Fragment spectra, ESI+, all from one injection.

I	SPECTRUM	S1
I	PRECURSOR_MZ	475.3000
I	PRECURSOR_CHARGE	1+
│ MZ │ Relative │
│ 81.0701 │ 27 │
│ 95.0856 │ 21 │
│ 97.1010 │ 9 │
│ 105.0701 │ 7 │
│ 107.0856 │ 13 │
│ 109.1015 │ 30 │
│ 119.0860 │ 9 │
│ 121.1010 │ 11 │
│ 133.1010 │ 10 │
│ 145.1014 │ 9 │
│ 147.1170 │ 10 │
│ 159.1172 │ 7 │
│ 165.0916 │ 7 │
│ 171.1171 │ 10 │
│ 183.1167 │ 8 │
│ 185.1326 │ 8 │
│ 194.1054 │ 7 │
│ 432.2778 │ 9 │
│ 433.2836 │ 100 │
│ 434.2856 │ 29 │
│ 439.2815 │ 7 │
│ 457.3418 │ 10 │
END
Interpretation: Fragments with one fitting formula: 171.1171 C13H15+, 165.0916 C10H13O2+, 159.1172 C12H15+, 147.1170 C11H15+, 145.1014 C11H13+, 133.1010 C10H13+, 121.1010 C9H13+, 119.0860 C9H11+, 109.1015 C8H13+, 107.0856 C8H11+, 105.0701 C8H9+, 97.1010 C7H13+, 95.0856 C7H11+, 81.0701 C6H9+. RT 4.7 min.

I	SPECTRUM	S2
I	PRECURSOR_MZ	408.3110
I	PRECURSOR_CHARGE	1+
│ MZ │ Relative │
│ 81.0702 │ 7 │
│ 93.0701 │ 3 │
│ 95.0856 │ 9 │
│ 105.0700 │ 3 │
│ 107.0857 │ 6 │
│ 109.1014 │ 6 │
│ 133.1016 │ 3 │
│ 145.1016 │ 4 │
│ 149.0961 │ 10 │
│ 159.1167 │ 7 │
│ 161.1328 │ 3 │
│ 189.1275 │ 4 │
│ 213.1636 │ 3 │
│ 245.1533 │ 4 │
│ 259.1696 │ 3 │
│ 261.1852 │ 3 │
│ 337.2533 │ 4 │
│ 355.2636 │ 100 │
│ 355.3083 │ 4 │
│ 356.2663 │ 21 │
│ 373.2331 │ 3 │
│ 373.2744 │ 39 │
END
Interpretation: [M+NH4]+ of C24H38O4; a weak lead is 7alpha-hydroxy-3-oxo-5beta-cholan-24-oate, CC(CCC(=O)O)C1CCC2C3C(O)CC4CC(=O)CCC4(C)C3CCC12C or something close to it. (p = 0.67). RT 5.5 min.
Peak formulas, by exact mass: 373.2744 = C24H37O3+ (H2O + NH3 lost); 355.2636 = C24H35O2+ (2 H2O + NH3 lost); 159.1167 = C12H15+; 149.0961 = C10H13O+; 145.1016 = C11H13+; 109.1014 = C8H13+; 107.0857 = C8H11+; 95.0856 = C7H11+; 81.0702 = C6H9+
Structure candidates for C24H38O4 [M+NH4]+, most likely first: 30% Apocholic acid, CC(CCC(=O)O)C1CCC2=C3CCC4CC(O)CCC4(C)C3CC(O)C21C; 12% 7alpha-hydroxy-3-oxo-5beta-cholan-24-oate, CC(CCC(=O)O)C1CCC2C3C(O)CC4CC(=O)CCC4(C)C3CCC12C; 58% none of these

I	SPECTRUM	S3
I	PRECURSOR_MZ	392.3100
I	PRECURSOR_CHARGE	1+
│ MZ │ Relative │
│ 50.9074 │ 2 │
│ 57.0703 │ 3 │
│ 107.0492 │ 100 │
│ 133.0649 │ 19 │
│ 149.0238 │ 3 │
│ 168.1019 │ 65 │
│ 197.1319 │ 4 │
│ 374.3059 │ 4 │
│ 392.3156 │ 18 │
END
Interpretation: Fragments with one fitting formula: 107.0492 C7H7O+. Ranked ion formulas (unconfirmed): C19H42N3O5+ (89% of fragment height). RT 7.0 min.

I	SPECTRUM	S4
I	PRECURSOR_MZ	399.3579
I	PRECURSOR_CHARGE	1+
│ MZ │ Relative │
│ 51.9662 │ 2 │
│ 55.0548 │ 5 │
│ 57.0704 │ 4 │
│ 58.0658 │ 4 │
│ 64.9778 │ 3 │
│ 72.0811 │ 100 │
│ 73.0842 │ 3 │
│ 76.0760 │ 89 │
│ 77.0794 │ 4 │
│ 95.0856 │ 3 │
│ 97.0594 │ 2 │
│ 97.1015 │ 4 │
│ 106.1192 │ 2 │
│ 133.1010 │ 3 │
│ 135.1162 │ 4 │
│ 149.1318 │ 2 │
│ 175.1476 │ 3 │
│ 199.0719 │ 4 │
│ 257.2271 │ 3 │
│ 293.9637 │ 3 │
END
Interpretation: Tentative composition C23H47N2O3+. (p = 0.59). RT 7.2 min.
Peak formulas, by exact mass: 76.0760 = C3H10NO+; 72.0811 = C4H10N+; 57.0704 = C4H9+; 55.0548 = C4H7+

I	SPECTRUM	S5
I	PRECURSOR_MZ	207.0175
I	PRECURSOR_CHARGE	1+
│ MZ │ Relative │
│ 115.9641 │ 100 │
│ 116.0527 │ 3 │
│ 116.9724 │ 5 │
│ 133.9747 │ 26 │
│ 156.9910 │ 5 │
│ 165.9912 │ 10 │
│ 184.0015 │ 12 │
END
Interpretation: Reads as inorganic or metal-containing ion. A better scan would help confirm this. (p = 0.78). RT 9.7 min.

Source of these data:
Source: Rattus norvegicus
MS platform: Q Exactive
Preparation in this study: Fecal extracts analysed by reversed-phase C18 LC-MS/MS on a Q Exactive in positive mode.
Treatment: prebiotic diet
Material: feces
Setting: chronic disruption of rhythms
Dataset: ONR Primary - Rat - fecal
